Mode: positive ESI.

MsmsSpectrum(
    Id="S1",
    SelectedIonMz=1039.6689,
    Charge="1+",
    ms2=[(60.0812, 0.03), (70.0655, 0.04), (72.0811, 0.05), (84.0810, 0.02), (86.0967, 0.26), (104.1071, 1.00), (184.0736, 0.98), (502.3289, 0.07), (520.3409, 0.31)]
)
Assigned ions: 184.0736 C5H15NO4P+, 104.1071 C5H14NO+. Tentative composition C52H101N2O14P2+. Likely class: Glycerophospholipids. Observed at 7.0 min.

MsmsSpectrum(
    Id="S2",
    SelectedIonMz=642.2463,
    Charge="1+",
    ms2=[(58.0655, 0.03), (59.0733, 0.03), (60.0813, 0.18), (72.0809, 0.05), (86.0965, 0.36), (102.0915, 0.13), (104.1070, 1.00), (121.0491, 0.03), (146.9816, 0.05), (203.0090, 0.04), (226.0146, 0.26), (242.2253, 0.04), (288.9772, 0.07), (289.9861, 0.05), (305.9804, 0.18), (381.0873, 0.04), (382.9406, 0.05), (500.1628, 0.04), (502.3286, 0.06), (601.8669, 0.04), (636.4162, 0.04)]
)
Small ions: 104.1070 C5H14NO+, 102.0915 C5H12NO+, 86.0965 C5H12N+, 60.0813 C3H10N+. Often a marker: 104.1070 (choline), 86.0965 (leucine or isoleucine immonium); isomers are possible. Observed at 7.0 min.

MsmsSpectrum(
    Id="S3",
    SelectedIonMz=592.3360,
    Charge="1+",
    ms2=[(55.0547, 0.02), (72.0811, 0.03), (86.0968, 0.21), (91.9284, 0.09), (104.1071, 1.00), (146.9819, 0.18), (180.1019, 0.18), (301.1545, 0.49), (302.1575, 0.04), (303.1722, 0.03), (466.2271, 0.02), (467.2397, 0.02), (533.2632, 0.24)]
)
Mass differences fit C3H9N to 533.2632. Peaks explained: 533.2632 C27H43NaO7P+, 301.1545 C13H27NaO4P+, 104.1071 C5H14NO+. Tentatively the lipid LPC 22:5 (C30H52NO7P, [M+Na]+). Observed at 7.1 min.

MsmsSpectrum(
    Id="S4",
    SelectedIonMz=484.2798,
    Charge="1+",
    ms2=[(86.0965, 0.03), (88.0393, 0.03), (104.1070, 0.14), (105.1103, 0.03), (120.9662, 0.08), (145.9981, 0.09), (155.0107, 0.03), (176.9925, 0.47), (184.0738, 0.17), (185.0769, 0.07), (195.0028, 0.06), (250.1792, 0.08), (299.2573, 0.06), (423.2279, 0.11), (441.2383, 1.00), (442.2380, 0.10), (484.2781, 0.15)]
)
Tentatively the lipid LPE O-18:3 (C23H44NO6P, [M+Na]+). Observed at 7.1 min.

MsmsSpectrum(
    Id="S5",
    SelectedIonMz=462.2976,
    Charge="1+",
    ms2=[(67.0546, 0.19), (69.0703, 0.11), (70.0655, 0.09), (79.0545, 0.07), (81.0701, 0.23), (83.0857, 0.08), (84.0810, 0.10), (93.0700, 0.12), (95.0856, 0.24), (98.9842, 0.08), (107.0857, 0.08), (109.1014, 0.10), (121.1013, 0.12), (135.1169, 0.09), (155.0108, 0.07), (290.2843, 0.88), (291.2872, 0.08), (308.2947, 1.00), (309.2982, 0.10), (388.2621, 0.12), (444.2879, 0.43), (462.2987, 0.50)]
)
Mass differences fit H2O to 444.2879. Likely the lipid LPE O-18:3 (C23H44NO6P, [M+H]+). Observed at 7.1 min.

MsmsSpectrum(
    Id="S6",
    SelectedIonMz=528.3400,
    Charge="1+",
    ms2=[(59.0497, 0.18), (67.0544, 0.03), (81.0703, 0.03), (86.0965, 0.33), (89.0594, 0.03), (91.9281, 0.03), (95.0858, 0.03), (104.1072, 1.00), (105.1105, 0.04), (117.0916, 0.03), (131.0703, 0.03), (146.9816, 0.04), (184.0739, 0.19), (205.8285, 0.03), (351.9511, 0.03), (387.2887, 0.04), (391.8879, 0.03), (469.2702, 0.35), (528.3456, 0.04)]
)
Fragments: 469.2702 C23H43NaO6P+, 146.9816 C2H5NaO4P+, 104.1072 C5H14NO+, 86.0965 C5H12N+, 59.0497 C3H7O+. Likely the lipid LPC O-18:2 (C26H52NO6P, [M+Na]+). Observed at 7.2 min.

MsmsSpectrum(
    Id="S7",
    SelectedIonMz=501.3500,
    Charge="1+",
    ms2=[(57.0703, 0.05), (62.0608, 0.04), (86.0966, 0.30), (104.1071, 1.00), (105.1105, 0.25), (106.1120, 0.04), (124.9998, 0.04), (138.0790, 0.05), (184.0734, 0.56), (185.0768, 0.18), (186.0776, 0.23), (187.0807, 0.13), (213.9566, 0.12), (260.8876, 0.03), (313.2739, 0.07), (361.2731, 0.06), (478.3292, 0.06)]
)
Small ions: 104.1071 C5H14NO+, 86.0966 C5H12N+. Often a marker: 104.1071 (choline); isomers are possible. Observed at 7.2 min.

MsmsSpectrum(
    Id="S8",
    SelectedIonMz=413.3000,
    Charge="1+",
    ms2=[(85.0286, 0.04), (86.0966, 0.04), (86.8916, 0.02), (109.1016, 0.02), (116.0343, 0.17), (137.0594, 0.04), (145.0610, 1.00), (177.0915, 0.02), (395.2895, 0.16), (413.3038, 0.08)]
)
Mass differences fit H2O to 395.2895. Tentative composition C22H41N2O5+. This ion alone may not settle the call. Observed at 7.2 min.

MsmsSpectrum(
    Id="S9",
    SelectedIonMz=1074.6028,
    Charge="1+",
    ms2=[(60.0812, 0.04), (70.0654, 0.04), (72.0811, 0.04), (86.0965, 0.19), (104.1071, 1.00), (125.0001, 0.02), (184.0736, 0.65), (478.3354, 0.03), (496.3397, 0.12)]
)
Small ions: 104.1071 C5H14NO+, 86.0965 C5H12N+. Often a marker: 104.1071 (choline); isomers are possible. Observed at 7.2 min.

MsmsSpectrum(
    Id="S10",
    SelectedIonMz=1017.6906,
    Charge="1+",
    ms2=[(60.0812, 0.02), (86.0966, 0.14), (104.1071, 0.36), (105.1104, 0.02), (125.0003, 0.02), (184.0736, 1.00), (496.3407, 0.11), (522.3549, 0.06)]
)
Small ions: 104.1071 C5H14NO+, 86.0966 C5H12N+. Often a marker: 104.1071 (choline); isomers are possible. Observed at 7.2 min.

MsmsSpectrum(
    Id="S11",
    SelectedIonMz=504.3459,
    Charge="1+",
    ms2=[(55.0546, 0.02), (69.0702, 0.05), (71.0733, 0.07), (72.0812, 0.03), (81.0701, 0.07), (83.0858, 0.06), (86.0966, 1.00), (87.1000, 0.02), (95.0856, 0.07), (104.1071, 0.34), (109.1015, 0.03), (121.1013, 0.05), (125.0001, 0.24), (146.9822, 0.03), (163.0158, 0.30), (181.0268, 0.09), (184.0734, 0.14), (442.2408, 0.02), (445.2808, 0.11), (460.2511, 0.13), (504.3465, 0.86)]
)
Tentative composition C26H51NO6P+. Likely class: Glycerophospholipids. Observed at 7.3 min.

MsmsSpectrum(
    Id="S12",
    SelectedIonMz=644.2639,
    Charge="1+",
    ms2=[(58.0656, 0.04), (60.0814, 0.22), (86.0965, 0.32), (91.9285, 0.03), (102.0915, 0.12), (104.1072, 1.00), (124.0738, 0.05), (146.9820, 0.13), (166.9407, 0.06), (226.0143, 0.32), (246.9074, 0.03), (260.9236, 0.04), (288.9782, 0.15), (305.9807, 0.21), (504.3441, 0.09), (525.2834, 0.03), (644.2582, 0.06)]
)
Small ions: 104.1072 C5H14NO+, 102.0915 C5H12NO+, 86.0965 C5H12N+, 60.0814 C3H10N+. Often a marker: 104.1072 (choline), 86.0965 (leucine or isoleucine immonium); isomers are possible. Observed at 7.3 min.

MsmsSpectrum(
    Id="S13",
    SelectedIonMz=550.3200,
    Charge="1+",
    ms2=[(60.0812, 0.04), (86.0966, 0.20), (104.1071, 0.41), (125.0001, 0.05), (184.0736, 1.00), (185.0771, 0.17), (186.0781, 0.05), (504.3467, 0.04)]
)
Small ions: 104.1071 C5H14NO+, 86.0966 C5H12N+. Often a marker: 104.1071 (choline); isomers are possible. Observed at 7.3 min.

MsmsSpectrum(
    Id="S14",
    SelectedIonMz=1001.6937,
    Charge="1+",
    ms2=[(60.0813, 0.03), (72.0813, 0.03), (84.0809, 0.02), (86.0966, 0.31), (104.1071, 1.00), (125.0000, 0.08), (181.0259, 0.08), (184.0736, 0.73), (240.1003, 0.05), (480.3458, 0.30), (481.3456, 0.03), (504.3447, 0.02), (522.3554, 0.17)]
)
Small ions: 104.1071 C5H14NO+, 86.0966 C5H12N+. Often a marker: 104.1071 (choline); isomers are possible. Observed at 7.3 min.

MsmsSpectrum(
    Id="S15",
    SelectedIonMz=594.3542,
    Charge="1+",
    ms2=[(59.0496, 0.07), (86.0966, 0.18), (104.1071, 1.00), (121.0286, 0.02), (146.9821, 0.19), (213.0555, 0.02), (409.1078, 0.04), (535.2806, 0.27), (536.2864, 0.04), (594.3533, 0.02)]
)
Mass differences fit C3H9N to 535.2806. Tentatively the lipid LPC 22:4 (C30H54NO7P, [M+Na]+). Observed at 7.3 min.

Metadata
Source: Mus musculus
Mass spectrometer: Q Exactive
Run details: method: reverse phase C18, positive ESI, Q Exactive; extract: methanol-water (1:1); material: caecum
Dataset: ABX 3D Mouse Plates 1-16
